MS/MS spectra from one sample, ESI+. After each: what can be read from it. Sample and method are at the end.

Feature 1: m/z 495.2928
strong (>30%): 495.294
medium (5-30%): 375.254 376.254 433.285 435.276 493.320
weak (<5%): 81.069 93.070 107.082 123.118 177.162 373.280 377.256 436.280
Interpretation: Tentative composition C25H44NaO8+. Retention 402 s.

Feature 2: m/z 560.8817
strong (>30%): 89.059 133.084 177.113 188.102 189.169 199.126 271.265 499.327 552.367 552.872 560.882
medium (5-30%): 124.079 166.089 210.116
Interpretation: By mass alone: 89.059 C4H9O2+. Commonly read as 89.059 (polyethylene glycol unit), though other structures fit. Retention 402 s.

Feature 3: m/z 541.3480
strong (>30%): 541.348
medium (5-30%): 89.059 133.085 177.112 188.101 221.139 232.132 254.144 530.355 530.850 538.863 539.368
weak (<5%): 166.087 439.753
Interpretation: By mass alone: 166.087 C9H12NO2+, 89.059 C4H9O2+. Commonly read as 89.059 (polyethylene glycol unit), though other structures fit. Retention 403 s.

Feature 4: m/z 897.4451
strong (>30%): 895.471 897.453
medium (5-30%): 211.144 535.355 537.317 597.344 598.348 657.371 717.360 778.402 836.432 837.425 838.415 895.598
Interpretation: Mass differences fit C2H4O2 to 837.425. Retention 404 s.

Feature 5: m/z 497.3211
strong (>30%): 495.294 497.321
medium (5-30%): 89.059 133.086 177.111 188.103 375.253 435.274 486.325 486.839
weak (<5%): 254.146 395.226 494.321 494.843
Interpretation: By mass alone: 133.086 C6H13O3+, 89.059 C4H9O2+. Commonly read as 133.086 (polyethylene glycol unit), 89.059 (polyethylene glycol unit), though other structures fit. Retention 405 s.

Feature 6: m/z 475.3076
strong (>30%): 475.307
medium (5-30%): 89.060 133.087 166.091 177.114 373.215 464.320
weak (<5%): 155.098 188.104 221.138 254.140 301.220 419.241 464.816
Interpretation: Tentative composition C28H43O6+. A better scan would help confirm this. Retention 406 s.

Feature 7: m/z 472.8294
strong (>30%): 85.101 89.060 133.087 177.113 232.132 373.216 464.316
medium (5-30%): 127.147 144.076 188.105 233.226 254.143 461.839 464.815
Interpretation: By mass alone: 144.076 C5H10N3O2+, 89.060 C4H9O2+, 85.101 C6H13+. Commonly read as 89.060 (polyethylene glycol unit), though other structures fit. Retention 406 s.

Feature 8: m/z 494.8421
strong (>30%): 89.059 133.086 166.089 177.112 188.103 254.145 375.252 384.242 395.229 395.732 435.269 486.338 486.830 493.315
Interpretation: By mass alone: 133.086 C6H13O3+, 89.059 C4H9O2+. Commonly read as 133.086 (polyethylene glycol unit), 89.059 (polyethylene glycol unit), though other structures fit. Retention 406 s.

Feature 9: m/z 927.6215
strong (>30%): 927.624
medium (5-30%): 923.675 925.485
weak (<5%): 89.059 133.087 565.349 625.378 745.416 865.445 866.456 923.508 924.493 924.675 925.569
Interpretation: By mass alone: 133.087 C6H13O3+, 89.059 C4H9O2+. Commonly read as 133.087 (polyethylene glycol unit), though other structures fit. Retention 406 s.

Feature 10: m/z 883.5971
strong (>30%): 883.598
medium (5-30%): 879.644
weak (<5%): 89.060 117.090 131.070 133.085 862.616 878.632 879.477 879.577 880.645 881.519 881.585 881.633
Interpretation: Tentative composition C43H88NaO16+. Another ion of the same compound would help confirm this. Retention 406 s.

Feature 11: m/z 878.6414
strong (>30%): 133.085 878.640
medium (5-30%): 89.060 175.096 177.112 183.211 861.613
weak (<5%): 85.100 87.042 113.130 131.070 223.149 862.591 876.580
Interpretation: Mass differences fit NH3 to 861.613. C43H92NO16+; most likely C43H88O16 as [M+NH4]+. No structure assigned. Likely class: Organooxygen compounds. Retention 408 s.
Ranked candidates for C43H88O16 [M+NH4]+: CCCCCCCCCCCCCOCCOCCOCCOCCOCCOCCOCCOCCOCCOCCOCCOCCOCCOCCOCCO 48%; CC(C)CCCCCCCCCCOCCOCCOCCOCCOCCOCCOCCOCCOCCOCCOCCOCCOCCOCCOCCO 4%; other 48%

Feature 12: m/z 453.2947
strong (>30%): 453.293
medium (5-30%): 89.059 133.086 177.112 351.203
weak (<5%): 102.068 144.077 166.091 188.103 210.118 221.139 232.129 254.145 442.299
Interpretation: By mass alone: 133.086 C6H13O3+, 89.059 C4H9O2+. Commonly read as 133.086 (polyethylene glycol unit), 89.059 (polyethylene glycol unit), though other structures fit. Retention 408 s.

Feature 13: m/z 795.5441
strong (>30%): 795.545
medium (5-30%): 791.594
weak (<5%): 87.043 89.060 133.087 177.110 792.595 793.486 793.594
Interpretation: The ion is C39H80NaO14+. Another ion of the same compound would help confirm this. Retention 408 s.

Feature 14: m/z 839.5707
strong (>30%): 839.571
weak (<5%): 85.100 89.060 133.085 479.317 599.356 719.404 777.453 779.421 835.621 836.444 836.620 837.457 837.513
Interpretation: Tentative composition C41H84NaO15+. Another ion of the same compound would help confirm this. Retention 408 s.

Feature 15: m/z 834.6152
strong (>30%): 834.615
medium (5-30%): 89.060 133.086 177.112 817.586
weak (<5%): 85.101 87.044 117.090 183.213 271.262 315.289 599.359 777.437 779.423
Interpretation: Mass differences fit NH3 to 817.586. Tentatively CCCCCCCCCCCCCOCCOCCOCCOCCOCCOCCOCCOCCOCCOCCOCCOCCOCCOCCO or a related isomer (C41H84O15, [M+NH4]+). Likely class: Organooxygen compounds. Retention 408 s.
Ranked candidates for C41H84O15 [M+NH4]+: CCCCCCCCCCCCCOCCOCCOCCOCCOCCOCCOCCOCCOCCOCCOCCOCCOCCOCCO 37%; CC(C)CCCCCCCCCCOCCOCCOCCOCCOCCOCCOCCOCCOCCOCCOCCOCCOCCOCCO 5%; other 58%

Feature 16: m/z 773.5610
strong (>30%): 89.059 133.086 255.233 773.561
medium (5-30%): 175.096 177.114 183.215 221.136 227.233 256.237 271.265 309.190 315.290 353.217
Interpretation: C39H81O14+; most likely C39H80O14 as [M+H]+. No structure assigned. Retention 409 s.
Ranked candidates for C39H80O14 [M+H]+: CCCCCCCCCCCCCOCCOCCOCCOCCOCCOCCOCCOCCOCCOCCOCCOCCOCCO 38%; other 62%

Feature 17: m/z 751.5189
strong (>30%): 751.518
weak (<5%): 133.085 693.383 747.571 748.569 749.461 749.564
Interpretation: The ion is C37H76NaO13+. Another ion of the same compound would help confirm this. Retention 410 s.

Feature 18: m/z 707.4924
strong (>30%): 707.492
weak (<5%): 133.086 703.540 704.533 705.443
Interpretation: Tentative composition C35H72NaO12+. Another ion of the same compound would help confirm this. Retention 410 s.

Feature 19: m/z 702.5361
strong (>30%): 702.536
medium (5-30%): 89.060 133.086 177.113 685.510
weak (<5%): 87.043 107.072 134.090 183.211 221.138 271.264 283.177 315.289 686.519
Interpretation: Mass differences fit NH3 to 685.510. Tentatively CCCCCCCCCCCCCOCCOCCOCCOCCOCCOCCOCCOCCOCCOCCOCCO or a related isomer (C35H72O12, [M+NH4]+). Likely class: Organooxygen compounds. Retention 410 s.
Ranked candidates for C35H72O12 [M+NH4]+: CCCCCCCCCCCCCOCCOCCOCCOCCOCCOCCOCCOCCOCCOCCOCCO 41%; CC(C)CCCCCCCCCCOCCOCCOCCOCCOCCOCCOCCOCCOCCOCCOCCO 7%; other 52%

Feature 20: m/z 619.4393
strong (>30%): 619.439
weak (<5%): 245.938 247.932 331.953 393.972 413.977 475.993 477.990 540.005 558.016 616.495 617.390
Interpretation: Tentative composition C31H64NaO10+. Another ion of the same compound would help confirm this. Retention 413 s.

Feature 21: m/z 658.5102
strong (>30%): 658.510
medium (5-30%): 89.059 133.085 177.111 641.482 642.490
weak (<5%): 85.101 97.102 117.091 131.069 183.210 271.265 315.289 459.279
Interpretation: Mass differences fit NH3 to 641.482. Tentatively C13-Alcohol-10-ethoxylate, CCCCCCCCCCCCCOCCOCCOCCOCCOCCOCCOCCOCCOCCOCCO or a related isomer (C33H68O11, [M+NH4]+). Retention 413 s.
Ranked candidates for C33H68O11 [M+NH4]+: C13-Alcohol-10-ethoxylate, CCCCCCCCCCCCCOCCOCCOCCOCCOCCOCCOCCOCCOCCOCCO 40%; CC(C)CCCCCCCCCCOCCOCCOCCOCCOCCOCCOCCOCCOCCOCCO 7%; other 53%

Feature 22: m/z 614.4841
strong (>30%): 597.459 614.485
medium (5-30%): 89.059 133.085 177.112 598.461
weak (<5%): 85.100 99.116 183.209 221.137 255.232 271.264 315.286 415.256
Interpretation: Mass differences fit NH3 to 597.459. Tentatively CCCCCCCCCCCCCOCCOCCOCCOCCOCCOCCOCCOCCOCCO or a related isomer (C31H64O10, [M+NH4]+). Likely class: Organooxygen compounds. Retention 413 s.
Ranked candidates for C31H64O10 [M+NH4]+: CCCCCCCCCCCCCOCCOCCOCCOCCOCCOCCOCCOCCOCCO 37%; CC(C)CCCCCCCCCCOCCOCCOCCOCCOCCOCCOCCOCCOCCO 6%; CCCCCCCCCCC(C)COCCOCCOCCOCCOCCOCCOCCOCCOCCO 4%; other 53%

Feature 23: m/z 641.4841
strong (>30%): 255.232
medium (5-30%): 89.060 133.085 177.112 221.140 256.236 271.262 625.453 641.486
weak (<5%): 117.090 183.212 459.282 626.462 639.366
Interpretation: C33H69O11+; most likely C33H68O11 as [M+H]+. No structure assigned. Retention 413 s.
Ranked candidates for C33H68O11 [M+H]+: C13-Alcohol-10-ethoxylate, CCCCCCCCCCCCCOCCOCCOCCOCCOCCOCCOCCOCCOCCOCCO 46%; other 54%

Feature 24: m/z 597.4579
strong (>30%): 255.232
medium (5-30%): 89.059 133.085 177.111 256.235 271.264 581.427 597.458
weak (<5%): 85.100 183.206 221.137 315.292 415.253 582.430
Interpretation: Tentative composition C31H65O10+. A better scan would help confirm this. Retention 414 s.
Ranked candidates for C31H64O10 [M+H]+: CCCCCCCCCCCCCOCCOCCOCCOCCOCCOCCOCCOCCOCCO 10%; COCCCCCCC(OC)C(CCCCCCCCOCCOCCOCCOCCOCCOCCO)OC 4%; other 86%

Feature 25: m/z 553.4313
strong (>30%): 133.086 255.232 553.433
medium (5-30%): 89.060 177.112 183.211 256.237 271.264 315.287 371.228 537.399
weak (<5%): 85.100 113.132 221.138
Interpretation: C29H61O9+; most likely C29H60O9 as [M+H]+. No structure assigned. Likely class: Organooxygen compounds. Retention 415 s.
Ranked candidates for C29H60O9 [M+H]+: CCCCCCCCCCCCCOCCOCCOCCOCCOCCOCCOCCOCCO 42%; other 58%

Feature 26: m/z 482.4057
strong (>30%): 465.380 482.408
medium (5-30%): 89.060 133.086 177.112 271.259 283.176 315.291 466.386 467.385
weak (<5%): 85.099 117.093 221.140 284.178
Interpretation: Mass differences fit NH3 to 465.380. C25H56NO7+; most likely C25H52O7 as [M+NH4]+. No structure assigned. Likely class: Organooxygen compounds. Retention 416 s.
Ranked candidates for C25H52O7 [M+NH4]+: CCCCCCCCCCCCCOCCOCCOCCOCCOCCOCCO 33%; CC(C)CCCCCCCCCCOCCOCCOCCOCCOCCOCCO 15%; other 52%

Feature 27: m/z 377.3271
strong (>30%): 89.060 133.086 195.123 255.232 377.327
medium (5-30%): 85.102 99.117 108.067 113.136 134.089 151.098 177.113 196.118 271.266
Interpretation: C21H45O5+; most likely C21H44O5 as [M+H]+. No structure assigned. A better scan would help confirm this. Retention 419 s.
Ranked candidates for C21H44O5 [M+H]+: 2-[2-[2-(2-tridecoxyethoxy)ethoxy]ethoxy]ethanol, CCCCCCCCCCCCCOCCOCCOCCOCCO 24%; other 76%

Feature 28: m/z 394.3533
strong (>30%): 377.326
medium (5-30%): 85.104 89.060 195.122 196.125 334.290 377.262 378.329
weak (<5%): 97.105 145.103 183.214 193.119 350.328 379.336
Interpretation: Mass differences fit NH3 to 377.326. Tentative composition C21H48NO5+. Likely class: Organooxygen compounds. A better scan would help confirm this. Retention 420 s.

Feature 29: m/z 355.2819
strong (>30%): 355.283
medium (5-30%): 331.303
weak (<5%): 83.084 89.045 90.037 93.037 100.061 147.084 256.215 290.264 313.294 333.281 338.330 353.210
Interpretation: Tentative composition C21H39O4+. A better scan would help confirm this. Retention 421 s.

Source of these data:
Species: Homo sapiens
Acquired on: maXis impact HD
Method: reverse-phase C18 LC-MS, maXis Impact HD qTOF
Material: stool (fecal swab)
Extract: 90% ethanol-water
Data set: American Gut Phase 1 - Metabolomics
